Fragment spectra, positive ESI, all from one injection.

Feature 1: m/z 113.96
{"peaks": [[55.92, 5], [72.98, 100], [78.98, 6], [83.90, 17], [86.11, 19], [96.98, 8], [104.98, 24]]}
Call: Likely inorganic or metal-containing ion. Confidence 0.65. Retention 232 s. CE 35.

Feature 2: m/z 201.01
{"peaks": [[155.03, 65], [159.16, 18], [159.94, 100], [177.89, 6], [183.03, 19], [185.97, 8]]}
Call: Likely inorganic or metal-containing ion. A better scan would help confirm this. Confidence 0.78. The spectrum may be mixed. Retention 252 s. CE 35.

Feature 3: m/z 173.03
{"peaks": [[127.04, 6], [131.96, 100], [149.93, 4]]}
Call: Likely inorganic or metal-containing ion. Confidence 0.65. Retention 237 s. CE 35.

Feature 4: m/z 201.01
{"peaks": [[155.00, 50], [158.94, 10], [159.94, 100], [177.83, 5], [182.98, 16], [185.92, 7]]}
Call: Likely inorganic or metal-containing ion. Confidence 0.65. Retention 254 s. CE 35.

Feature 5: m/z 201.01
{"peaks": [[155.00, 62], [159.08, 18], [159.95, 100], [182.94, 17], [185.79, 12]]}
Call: Likely inorganic or metal-containing ion. A better scan would help confirm this. Confidence 0.78. The spectrum may be mixed. Retention 241 s. CE 35.

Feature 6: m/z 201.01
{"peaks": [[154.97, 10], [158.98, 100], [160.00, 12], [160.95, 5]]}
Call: Likely inorganic or metal-containing ion. Confidence 0.65. The spectrum may be mixed. Retention 229 s. CE 35.

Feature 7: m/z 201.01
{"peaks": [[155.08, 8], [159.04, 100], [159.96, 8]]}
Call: Likely inorganic or metal-containing ion. A better scan would help confirm this. Confidence 0.78. Retention 231 s. CE 35.

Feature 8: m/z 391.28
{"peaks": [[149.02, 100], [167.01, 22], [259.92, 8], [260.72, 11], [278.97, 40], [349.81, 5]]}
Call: Best ion formula, uncertain: C24H39O4+. Class: Benzene and substituted derivatives. Confidence 0.66. Retention 225 s. CE 35.

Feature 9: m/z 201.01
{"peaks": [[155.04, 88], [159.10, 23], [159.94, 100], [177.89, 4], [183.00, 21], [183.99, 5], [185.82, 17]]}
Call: Likely inorganic or metal-containing ion. A better scan would help confirm this. Confidence 0.78. Retention 244 s. CE 35.

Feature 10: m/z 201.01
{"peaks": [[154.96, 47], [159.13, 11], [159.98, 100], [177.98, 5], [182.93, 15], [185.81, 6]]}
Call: Likely inorganic or metal-containing ion. Confidence 0.65. The spectrum may be mixed. Retention 257 s. CE 35.

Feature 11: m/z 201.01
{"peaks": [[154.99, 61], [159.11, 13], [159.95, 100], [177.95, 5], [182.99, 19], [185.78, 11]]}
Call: Likely inorganic or metal-containing ion. A better scan would help confirm this. Confidence 0.78. The spectrum may be mixed. Retention 249 s. CE 35.

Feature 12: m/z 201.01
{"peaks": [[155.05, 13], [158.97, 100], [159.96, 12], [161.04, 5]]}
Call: Likely inorganic or metal-containing ion. Confidence 0.80. Retention 234 s. CE 35.

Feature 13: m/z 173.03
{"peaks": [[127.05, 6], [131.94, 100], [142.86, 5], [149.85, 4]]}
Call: Likely inorganic or metal-containing ion. Confidence 0.65. Retention 233 s. CE 35.

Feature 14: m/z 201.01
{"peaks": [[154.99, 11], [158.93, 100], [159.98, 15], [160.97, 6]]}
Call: Likely inorganic or metal-containing ion. Confidence 0.65. Retention 238 s. CE 35.

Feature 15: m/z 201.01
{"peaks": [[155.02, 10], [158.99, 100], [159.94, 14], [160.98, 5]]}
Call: Likely inorganic or metal-containing ion. A better scan would help confirm this. Confidence 0.78. Retention 226 s. CE 35.

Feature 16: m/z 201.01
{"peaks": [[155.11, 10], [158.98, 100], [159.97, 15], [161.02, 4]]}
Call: Likely inorganic or metal-containing ion. Confidence 0.65. Retention 236 s. CE 35.

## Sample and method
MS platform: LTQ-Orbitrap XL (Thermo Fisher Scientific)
Sample: blank injection
Dataset: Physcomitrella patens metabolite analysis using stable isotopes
